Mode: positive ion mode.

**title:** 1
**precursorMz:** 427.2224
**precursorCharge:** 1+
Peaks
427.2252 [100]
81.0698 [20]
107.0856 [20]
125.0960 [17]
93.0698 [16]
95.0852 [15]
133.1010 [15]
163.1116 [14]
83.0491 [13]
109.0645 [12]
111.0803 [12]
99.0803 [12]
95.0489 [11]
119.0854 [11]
Best ion formula, uncertain: C24H36KO4+. A better scan would help confirm this. Confidence 0.74. Elutes at 4.2 min.

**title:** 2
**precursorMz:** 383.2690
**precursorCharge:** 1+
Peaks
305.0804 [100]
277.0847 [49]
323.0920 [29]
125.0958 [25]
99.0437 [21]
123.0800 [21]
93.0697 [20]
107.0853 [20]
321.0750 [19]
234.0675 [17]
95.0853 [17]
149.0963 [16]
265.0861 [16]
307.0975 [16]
Best ion formula, uncertain: C24H35N2O2+. A better scan would help confirm this. Elutes at 4.2 min.

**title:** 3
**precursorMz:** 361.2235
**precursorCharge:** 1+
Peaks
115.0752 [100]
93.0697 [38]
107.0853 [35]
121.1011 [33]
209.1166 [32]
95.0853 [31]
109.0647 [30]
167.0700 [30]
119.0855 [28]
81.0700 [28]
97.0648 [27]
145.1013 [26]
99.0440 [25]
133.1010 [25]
Fragments with one fitting formula: 121.1011 C9H13+, 119.0855 C9H11+, 115.0752 C6H11O2+, 109.0647 C7H9O+, 107.0853 C8H11+, 95.0853 C7H11+, 93.0697 C7H9+, 81.0700 C6H9+. Candidate ion formulas, none certain: C19H29N4O3+ 0.12. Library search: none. Elutes at 4.2 min.

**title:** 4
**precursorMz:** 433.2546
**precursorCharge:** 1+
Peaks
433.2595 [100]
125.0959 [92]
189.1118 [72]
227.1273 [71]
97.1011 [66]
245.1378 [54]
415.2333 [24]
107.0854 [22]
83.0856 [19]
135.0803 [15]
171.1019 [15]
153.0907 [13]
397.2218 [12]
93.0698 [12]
Fragments with one fitting formula: 171.1019 C9H15O3+, 135.0803 C9H11O+, 107.0854 C8H11+, 97.1011 C7H13+, 93.0698 C7H9+, 83.0856 C6H11+. Candidate ion formulas, none certain: C20H37N2O8+ 0.09. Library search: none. Elutes at 4.3 min.

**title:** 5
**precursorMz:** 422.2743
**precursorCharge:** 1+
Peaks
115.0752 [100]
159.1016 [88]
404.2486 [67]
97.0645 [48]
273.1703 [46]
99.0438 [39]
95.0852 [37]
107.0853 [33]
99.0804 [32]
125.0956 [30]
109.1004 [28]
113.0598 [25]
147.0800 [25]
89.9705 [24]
Likely formula C20H36O8 ([M+NH4]+, ion C20H40NO8+). Confidence 0.90. Elutes at 4.3 min.
Chance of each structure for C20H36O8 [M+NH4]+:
- 0.14 O=C(CCCCCOC(=O)CCCCCOC(=O)CCCCCO)OCCO
- 0.05 O=C(CCCCCO)OCCCCCC(=O)OCCOC(=O)CCCCCO (in silico)
- 0.81 something else

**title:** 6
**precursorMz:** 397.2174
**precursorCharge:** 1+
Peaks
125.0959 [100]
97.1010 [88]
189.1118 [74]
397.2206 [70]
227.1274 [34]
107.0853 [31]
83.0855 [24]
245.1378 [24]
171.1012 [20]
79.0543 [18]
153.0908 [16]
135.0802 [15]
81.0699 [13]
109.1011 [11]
Best ion formula, uncertain: C19H34NaO7+. This ion alone may not settle the call. Confidence 0.51. Elutes at 4.3 min.

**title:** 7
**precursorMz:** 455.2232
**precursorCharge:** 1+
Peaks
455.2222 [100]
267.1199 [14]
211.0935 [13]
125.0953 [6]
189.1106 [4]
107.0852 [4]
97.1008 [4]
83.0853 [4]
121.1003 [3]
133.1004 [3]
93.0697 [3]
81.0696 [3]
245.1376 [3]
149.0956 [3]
Best ion formula, uncertain: C21H36NaO9+. Elutes at 4.3 min.

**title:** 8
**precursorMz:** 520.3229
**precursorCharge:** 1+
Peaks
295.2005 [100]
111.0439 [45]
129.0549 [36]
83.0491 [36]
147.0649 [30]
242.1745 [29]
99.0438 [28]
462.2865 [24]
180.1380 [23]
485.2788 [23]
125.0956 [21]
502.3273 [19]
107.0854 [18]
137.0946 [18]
Best ion formula, uncertain: C24H46N3O9+. This ion alone may not settle the call. Confidence 0.55. Elutes at 4.3 min.

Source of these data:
Organism listed for the study: Homo sapiens
Acquired on: Q Exactive
Setting: house
Material: surface swab
Extract: ethanol
Project: Homechem LCMS data
Tags: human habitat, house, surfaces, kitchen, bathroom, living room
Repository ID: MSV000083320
